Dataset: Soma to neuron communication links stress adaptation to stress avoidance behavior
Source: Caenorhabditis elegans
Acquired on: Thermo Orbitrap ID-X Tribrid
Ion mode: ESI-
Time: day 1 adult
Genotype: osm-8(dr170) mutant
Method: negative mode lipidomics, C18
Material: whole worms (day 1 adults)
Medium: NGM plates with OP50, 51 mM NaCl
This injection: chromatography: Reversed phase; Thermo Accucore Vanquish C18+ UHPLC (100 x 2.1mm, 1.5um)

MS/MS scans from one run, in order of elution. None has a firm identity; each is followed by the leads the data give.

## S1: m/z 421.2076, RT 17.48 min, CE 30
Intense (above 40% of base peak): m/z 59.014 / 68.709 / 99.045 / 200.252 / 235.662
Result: Tentative composition C19H33O10-. This ion alone may not settle the call. Much of the strong signal is not assigned to this ion. The spectrum may be mixed.

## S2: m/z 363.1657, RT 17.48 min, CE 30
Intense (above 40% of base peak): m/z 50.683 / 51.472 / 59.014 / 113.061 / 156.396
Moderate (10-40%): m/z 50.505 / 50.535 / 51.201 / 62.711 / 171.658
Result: Ion formula C16H27O9-; adduct and structure open. Much of the strong signal is not assigned to this ion. The spectrum may be mixed.

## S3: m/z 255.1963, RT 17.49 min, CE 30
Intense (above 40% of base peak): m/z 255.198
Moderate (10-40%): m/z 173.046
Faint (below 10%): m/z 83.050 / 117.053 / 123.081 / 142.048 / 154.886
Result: Tentative composition C15H27O3-. The spectrum may be mixed.

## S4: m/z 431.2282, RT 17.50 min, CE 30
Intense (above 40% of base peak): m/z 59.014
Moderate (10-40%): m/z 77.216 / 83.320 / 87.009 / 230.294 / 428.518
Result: Ion formula C21H35O9-; adduct and structure open. This scan alone may not settle the call. Estimated probability 0.98.
Fragment ions: 87.009 C3H3O3-; 59.014 C2H3O2-

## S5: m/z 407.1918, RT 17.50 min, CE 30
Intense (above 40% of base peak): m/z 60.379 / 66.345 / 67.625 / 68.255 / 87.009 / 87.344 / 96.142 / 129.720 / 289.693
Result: Tentative composition C18H31O10-. This scan alone may not settle the call. Much of the strong signal is not assigned to this ion.

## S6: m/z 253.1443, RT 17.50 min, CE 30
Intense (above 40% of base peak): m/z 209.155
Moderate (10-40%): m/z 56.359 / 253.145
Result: Likely formula C14H22O4 ([M-H]-, ion C14H21O4-). This scan alone may not settle the call. Estimated probability 0.74. The spectrum may be mixed.
Chance of each structure for C14H22O4 [M-H]-: C=C1C(=O)OC(CCCCCCCC)C1C(=O)O (0.25); something else (0.75)
Fragment ions: 253.145 C14H21O4- (precursor); 209.155 C13H21O2- (CO2 lost)

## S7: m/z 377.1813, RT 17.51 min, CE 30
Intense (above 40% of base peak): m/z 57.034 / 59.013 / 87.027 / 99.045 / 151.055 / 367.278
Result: Tentative composition C17H29O9-. This scan alone may not settle the call. Estimated probability 0.88. The spectrum may be mixed.
Fragment ions: 151.055 C12H7-; 99.045 C5H7O2-; 59.013 C2H3O2-; 57.034 C3H5O-

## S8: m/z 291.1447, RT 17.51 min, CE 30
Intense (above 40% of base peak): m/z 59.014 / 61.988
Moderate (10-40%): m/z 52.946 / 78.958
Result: Ion formula C13H23O7-; adduct and structure open. This ion alone may not settle the call. Much of the strong signal is not assigned to this ion. The spectrum may be mixed.

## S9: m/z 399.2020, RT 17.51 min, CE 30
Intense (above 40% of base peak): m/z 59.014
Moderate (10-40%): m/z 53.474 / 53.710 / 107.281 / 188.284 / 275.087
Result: Tentative composition C20H31O8-. This scan alone may not settle the call. Much of the strong signal is not assigned to this ion. The spectrum may be mixed.

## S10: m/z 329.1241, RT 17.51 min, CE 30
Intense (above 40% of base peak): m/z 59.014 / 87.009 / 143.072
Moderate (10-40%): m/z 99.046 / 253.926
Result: Tentative composition C15H21O8-. Estimated probability 0.54. The spectrum may be mixed.
Fragment ions: 143.072 C7H11O3- (C8H10O5 lost); 99.046 C5H7O2-; 87.009 C3H3O3-; 59.014 C2H3O2-

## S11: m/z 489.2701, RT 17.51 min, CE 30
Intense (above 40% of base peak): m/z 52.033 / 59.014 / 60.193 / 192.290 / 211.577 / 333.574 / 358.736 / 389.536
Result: Tentative composition C24H41O10-. This scan alone may not settle the call. Much of the strong signal is not assigned to this ion. The spectrum may be mixed.

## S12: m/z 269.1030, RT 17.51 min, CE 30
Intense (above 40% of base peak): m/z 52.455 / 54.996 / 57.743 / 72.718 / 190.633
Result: Tentative composition C13H17O6-. This scan alone may not settle the call. The spectrum may be mixed.

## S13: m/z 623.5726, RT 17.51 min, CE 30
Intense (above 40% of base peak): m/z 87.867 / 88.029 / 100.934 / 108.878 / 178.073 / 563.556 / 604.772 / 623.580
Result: Reads as inorganic or metal-containing ion. Estimated probability 0.65.

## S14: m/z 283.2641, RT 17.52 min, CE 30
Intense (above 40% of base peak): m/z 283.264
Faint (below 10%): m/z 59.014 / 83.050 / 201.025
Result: Tentative composition C18H35O2-. Estimated probability 0.80.
Fragment ions: 283.264 C18H35O2- (precursor); 83.050 C5H7O-; 59.014 C2H3O2-

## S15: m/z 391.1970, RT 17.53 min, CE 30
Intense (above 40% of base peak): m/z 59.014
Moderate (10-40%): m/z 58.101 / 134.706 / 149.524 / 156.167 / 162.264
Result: Ion formula C18H31O9-; adduct and structure open. This scan alone may not settle the call. Much of the strong signal is not assigned to this ion. The spectrum may be mixed.

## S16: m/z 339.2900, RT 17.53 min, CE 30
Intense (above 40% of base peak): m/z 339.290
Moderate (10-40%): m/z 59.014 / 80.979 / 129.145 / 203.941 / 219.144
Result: Ion formula C21H39O3-; adduct and structure open. This scan alone may not settle the call. The spectrum may be mixed.

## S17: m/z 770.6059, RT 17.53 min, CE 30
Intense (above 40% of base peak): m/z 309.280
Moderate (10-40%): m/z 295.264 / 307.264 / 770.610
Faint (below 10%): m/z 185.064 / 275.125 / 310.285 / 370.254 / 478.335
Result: Tentative composition C44H85NO7P-.
Fragment ions: 770.610 C44H85NO7P- (precursor); 309.280 C20H37O2-; 307.264 C20H35O2-; 295.264 C19H35O2-

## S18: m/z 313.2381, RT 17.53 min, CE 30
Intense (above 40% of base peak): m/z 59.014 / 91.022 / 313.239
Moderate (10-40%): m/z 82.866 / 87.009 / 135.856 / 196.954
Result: Ion formula C18H33O4-; adduct and structure open. This scan alone may not settle the call. The spectrum may be mixed.

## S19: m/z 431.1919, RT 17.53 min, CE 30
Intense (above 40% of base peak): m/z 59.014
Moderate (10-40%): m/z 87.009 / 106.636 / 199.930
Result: Tentative composition C20H31O10-. This scan alone may not settle the call. Estimated probability 0.81. The spectrum may be mixed.
Fragment ions: 87.009 C3H3O3-; 59.014 C2H3O2-

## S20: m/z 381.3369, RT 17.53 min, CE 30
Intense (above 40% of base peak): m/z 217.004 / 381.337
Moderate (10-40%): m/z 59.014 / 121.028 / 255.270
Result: Tentative composition C24H45O3-. The spectrum may be mixed.

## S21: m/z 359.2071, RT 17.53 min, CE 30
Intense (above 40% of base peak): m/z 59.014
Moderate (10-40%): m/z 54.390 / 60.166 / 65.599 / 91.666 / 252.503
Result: Ion formula C18H31O7-; adduct and structure open. This scan alone may not settle the call. Estimated probability 0.96. The spectrum may be mixed.
Fragment ions: 59.014 C2H3O2-

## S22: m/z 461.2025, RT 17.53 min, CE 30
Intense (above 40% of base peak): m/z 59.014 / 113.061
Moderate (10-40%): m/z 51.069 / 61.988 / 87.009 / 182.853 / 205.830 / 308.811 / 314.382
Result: Tentative composition C21H33O11-. Estimated probability 0.59. The spectrum may be mixed.
Fragment ions: 113.061 C6H9O2-; 87.009 C3H3O3-; 59.014 C2H3O2-

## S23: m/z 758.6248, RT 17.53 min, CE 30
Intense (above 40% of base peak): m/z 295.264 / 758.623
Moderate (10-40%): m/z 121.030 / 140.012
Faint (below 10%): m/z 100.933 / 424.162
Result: Tentatively the lipid PE-Cer 41:1;O2 (C43H87N2O6P, [M-H]-). The selected precursor is its M+1 isotope peak. Estimated probability 0.67.

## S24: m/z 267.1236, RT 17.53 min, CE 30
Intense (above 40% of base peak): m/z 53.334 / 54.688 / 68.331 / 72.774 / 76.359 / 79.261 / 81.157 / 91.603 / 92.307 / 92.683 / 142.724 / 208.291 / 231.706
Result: Tentative composition C14H19O5-. This ion alone may not settle the call. The spectrum may be mixed.

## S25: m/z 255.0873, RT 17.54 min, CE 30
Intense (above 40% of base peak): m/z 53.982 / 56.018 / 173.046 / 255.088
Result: Tentative composition C12H15O6-. This scan alone may not settle the call. The spectrum may be mixed.

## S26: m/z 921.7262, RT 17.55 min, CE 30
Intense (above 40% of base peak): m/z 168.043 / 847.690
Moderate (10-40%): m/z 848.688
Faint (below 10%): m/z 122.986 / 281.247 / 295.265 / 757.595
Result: Tentatively the lipid SM 43:0;O4 (C48H99N2O8P, [M+CH3COO]-). Estimated probability 0.65.
Fragment ions: 847.690 C47H96N2O8P- (C3H6O2 lost); 168.043 C4H11NO4P-

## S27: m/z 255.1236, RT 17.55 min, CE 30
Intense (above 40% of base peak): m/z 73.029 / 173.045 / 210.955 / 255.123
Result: Tentative composition C13H19O5-. Estimated probability 0.51. The spectrum may be mixed.
Fragment ions: 255.123 C13H19O5- (precursor); 173.045 C7H9O5- (C6H10 lost); 73.029 C3H5O2- (C10H14O3 lost)

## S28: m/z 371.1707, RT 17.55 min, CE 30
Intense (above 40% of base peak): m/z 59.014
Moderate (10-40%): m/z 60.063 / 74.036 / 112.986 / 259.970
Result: Ion formula C18H27O8-; adduct and structure open. This scan alone may not settle the call. Estimated probability 0.97. The spectrum may be mixed.
Fragment ions: 59.014 C2H3O2-

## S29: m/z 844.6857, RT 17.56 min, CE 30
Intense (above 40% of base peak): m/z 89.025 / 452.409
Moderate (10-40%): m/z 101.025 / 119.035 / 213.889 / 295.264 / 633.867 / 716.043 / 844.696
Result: Ion formula C48H94NO10-; adduct and structure open.
